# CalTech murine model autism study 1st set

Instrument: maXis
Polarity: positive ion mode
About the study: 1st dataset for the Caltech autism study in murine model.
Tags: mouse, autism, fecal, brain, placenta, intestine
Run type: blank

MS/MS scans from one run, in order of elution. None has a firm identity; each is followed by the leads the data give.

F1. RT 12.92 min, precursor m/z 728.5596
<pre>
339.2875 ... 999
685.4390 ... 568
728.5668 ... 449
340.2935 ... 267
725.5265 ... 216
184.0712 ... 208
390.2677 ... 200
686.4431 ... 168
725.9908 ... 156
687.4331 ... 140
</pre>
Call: Tentative composition C41H79NO7P+.

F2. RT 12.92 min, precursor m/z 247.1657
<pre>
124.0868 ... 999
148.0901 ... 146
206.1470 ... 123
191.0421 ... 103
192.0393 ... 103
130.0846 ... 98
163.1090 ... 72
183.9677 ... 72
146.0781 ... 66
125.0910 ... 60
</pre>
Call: Tentative composition C12H19N6+. A better scan would help confirm this.
Annotated peaks: 124.0868: C6H10N3+ loss of C6H9N3

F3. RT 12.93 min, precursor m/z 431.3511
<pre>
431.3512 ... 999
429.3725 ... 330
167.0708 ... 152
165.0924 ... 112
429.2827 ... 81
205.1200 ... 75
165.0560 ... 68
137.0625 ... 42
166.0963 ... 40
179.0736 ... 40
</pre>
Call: Tentative composition C28H47O3+.

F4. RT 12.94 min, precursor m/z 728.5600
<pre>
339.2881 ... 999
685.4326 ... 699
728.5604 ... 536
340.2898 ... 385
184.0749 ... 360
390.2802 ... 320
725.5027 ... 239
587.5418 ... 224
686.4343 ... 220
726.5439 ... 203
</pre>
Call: Tentative composition C41H79NO7P+. Class: Glycerophospholipids.
Annotated peaks: 184.0749: C12H10NO+ | 339.2881: C21H39O3+ | 390.2802: C27H36NO+ | 587.5418: C39H71O3+ loss of C2H8NO4P | 728.5604: C41H79NO7P+ precursor

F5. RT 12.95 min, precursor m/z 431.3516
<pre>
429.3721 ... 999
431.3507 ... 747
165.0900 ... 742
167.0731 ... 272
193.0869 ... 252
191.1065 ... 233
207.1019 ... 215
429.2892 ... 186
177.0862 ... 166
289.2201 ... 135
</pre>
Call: Tentative composition C28H47O3+.

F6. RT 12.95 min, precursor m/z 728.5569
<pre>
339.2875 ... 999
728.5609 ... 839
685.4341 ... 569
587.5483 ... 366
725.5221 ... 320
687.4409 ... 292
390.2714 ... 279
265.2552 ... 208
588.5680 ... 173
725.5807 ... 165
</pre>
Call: Tentative composition C41H79NO7P+.

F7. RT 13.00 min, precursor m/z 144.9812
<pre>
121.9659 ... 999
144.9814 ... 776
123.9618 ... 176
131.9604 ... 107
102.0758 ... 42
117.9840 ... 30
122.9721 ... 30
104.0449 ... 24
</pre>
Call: Reads as inorganic or metal-containing ion.

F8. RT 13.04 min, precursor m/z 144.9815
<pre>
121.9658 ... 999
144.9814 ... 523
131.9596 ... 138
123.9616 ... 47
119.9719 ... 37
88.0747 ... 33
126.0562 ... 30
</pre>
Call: Reads as inorganic or metal-containing ion.

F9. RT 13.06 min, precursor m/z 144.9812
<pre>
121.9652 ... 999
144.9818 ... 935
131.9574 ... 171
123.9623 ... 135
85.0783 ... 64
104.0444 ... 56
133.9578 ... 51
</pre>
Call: Reads as inorganic or metal-containing ion.

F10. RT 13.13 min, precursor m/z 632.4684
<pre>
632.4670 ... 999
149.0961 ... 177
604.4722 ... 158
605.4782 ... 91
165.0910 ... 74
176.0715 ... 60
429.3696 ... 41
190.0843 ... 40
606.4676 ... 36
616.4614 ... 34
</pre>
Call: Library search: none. No confident formula. Precursor loses CO to 604.4722.

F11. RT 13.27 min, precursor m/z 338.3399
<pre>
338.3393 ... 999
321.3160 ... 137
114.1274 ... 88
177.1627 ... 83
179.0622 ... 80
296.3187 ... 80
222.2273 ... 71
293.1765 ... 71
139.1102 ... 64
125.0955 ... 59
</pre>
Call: Tentative composition C22H44NO+.

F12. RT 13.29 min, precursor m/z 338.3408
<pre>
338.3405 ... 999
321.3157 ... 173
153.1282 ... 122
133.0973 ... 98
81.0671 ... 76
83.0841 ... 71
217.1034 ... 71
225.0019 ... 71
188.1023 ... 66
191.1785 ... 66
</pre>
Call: Tentative composition C22H44NO+.

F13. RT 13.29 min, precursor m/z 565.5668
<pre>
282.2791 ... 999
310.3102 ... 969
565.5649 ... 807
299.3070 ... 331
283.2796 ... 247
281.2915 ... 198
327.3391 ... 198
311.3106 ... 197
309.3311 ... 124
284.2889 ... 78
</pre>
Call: Ion C36H73N2O2+, likely [M+H]+ of C36H72N2O2; structure open. A better scan would help confirm this.
Annotated peaks: 282.2791: C18H36NO+ | 310.3102: C20H40NO+ | 565.5649: C36H73N2O2+ precursor
Ranked candidates for C36H72N2O2 [M+H]+: N-[2-(hexadecanoylamino)ethyl]octadecanamide, CCCCCCCCCCCCCCCCCC(=O)NCCNC(=O)CCCCCCCCCCCCCCC 0.22 | N-[4-(hexadecanoylamino)butyl]hexadecanamide, CCCCCCCCCCCCCCCC(=O)NCCCCNC(=O)CCCCCCCCCCCCCCC 0.08 | other 0.70

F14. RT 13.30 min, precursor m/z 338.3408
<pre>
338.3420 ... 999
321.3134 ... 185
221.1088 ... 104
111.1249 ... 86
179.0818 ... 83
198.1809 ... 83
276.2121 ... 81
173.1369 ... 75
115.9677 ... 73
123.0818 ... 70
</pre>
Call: Tentative composition C22H44NO+.

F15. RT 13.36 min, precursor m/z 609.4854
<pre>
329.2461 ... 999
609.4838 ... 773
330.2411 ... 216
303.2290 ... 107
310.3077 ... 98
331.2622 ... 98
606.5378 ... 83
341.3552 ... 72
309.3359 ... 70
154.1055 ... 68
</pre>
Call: Tentative composition C40H65O4+. A better scan would help confirm this.
Annotated peaks: 303.2290: C20H31O2+ | 329.2461: C22H33O2+ | 331.2622: C22H35O2+ | 609.4838: C40H65O4+ precursor

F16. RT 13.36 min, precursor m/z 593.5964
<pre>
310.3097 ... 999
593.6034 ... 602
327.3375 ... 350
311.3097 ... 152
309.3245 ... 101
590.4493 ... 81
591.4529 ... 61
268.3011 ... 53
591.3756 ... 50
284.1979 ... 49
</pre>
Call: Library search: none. Tentative formulas, best first: C38H77N2O2+ (score 0.62, explains 49%). If right, neutral C38H76N2O2, [M+H]+. Assuming C38H77N2O2+: assigned ions: 327.3375 C20H43N2O+, 310.3097 C20H40NO+, 309.3245 C20H41N2+.

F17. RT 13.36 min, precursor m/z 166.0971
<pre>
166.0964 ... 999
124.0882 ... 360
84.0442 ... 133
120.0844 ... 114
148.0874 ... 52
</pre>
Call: Ion C8H12N3O+, likely [M+H]+ of C8H11N3O; structure open.

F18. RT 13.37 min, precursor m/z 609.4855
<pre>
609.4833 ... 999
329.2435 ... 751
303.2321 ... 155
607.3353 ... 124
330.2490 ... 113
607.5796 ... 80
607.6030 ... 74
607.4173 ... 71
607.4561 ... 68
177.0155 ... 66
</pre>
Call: Tentative composition C40H65O4+.

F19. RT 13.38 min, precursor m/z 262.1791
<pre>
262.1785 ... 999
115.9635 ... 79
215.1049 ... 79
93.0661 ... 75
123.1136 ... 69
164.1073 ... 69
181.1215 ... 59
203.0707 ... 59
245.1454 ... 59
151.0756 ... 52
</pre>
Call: Tentative composition C16H24NO2+. A better scan would help confirm this.

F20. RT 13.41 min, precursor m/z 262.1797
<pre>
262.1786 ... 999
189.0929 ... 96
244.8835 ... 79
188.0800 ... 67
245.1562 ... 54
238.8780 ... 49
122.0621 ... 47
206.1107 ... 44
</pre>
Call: Tentative composition C16H24NO2+. A better scan would help confirm this.

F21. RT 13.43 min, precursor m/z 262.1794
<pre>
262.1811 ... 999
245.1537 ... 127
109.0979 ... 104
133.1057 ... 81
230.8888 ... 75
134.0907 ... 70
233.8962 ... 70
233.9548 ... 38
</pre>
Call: Tentative composition C16H24NO2+.

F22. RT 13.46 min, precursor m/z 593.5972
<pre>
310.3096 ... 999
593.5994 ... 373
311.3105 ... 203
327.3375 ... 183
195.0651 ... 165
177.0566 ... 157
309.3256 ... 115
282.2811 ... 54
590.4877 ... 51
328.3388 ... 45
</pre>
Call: Likely CCCCCCCCCCCCCCCCCC(=O)NCCNC(=O)CCCCCCCCCCCCCCCCC or a close isomer (C38H76N2O2, [M+H]+). Class: Fatty Acyls.
Annotated peaks: 309.3256: C20H41N2+ | 310.3096: C20H40NO+ | 327.3375: C20H43N2O+ | 593.5994: C38H77N2O2+ precursor
Ranked candidates for C38H76N2O2 [M+H]+: CCCCCCCCCCCCCCCCCC(=O)NCCNC(=O)CCCCCCCCCCCCCCCCC 0.71 | other 0.29

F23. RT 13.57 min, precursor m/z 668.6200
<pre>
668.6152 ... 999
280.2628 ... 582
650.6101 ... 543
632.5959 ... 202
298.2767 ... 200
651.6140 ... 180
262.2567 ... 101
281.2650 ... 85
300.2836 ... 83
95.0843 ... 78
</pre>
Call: Tentatively the lipid Cer 41:1;O4 (C41H81NO5, [M+H]+).
Annotated peaks: 95.0843: C7H11+ | 280.2628: C18H34NO+ | 632.5959: C41H78NO3+ loss of 2 H2O | 650.6101: C41H80NO4+ loss of H2O | 668.6152: C41H82NO5+ precursor

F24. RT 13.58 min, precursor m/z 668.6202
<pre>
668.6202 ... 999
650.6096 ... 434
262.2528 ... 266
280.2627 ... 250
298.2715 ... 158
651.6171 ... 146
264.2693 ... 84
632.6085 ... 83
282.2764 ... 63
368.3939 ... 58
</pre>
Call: Tentatively the lipid Cer 41:1;O4 (C41H81NO5, [M+H]+).
Annotated peaks: 262.2528: C18H32N+ | 264.2693: C18H34N+ | 280.2627: C18H34NO+ | 282.2764: C18H36NO+ | 298.2715: C18H36NO2+ | 650.6096: C41H80NO4+ loss of H2O | 668.6202: C41H82NO5+ precursor

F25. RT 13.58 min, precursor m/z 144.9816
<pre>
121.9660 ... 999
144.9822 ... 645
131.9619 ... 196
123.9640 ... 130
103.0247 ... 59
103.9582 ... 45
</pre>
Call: Reads as inorganic or metal-containing ion.

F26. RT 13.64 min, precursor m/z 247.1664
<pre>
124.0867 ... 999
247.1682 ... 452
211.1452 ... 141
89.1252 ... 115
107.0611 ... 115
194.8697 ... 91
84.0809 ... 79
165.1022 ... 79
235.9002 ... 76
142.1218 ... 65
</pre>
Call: Tentative composition C12H19N6+. A better scan would help confirm this.
Annotated peaks: 84.0809: C5H10N+ loss of C7H9N5 | 107.0611: C6H7N2+ loss of C6H12N4 | 124.0867: C6H10N3+ loss of C6H9N3 | 247.1682: C12H19N6+ precursor

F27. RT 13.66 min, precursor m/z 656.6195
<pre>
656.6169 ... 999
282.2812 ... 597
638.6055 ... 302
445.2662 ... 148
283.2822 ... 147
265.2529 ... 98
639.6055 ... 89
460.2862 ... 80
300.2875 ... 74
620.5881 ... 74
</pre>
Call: Tentative composition C40H82NO5+.

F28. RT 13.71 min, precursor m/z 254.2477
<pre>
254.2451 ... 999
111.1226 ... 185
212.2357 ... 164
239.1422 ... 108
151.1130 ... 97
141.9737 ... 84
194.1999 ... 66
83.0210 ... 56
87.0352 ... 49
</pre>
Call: Tentative composition C16H32NO+. A better scan would help confirm this.

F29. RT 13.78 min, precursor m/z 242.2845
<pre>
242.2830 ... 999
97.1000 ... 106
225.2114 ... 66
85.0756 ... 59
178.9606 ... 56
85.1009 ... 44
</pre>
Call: The ion is C16H36N+.

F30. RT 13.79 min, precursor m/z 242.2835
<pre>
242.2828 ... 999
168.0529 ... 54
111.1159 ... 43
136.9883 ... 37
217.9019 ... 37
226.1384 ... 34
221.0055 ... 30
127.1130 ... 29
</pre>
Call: Tentative composition C16H36N+.

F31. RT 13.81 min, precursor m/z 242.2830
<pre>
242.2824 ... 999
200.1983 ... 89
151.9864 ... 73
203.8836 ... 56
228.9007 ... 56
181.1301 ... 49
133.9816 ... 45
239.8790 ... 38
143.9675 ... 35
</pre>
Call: Tentative composition C16H36N+.

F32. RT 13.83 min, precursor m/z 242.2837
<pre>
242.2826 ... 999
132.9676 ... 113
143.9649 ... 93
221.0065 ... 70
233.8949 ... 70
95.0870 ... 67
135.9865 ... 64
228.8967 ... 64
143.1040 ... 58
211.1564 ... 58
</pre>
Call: Tentative composition C16H36N+.

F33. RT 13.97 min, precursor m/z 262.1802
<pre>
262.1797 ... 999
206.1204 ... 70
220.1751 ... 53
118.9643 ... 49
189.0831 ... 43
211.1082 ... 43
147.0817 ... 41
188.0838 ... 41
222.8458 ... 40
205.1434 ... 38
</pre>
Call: The ion is C16H24NO2+. A better scan would help confirm this.

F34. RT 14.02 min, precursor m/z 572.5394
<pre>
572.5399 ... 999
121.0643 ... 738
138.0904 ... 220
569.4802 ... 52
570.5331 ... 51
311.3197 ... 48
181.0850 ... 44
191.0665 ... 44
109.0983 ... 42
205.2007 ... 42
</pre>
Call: Likely N-[2-(4-hydroxyphenyl)ethyl]triacontanamide, CCCCCCCCCCCCCCCCCCCCCCCCCCCCCC(=O)NCCc1ccc(O)cc1 or a close isomer (C38H69NO2, [M+H]+). Class: Phenols.
Annotated peaks: 121.0643: C8H9O+ | 138.0904: C8H12NO+ | 572.5399: C38H70NO2+ precursor
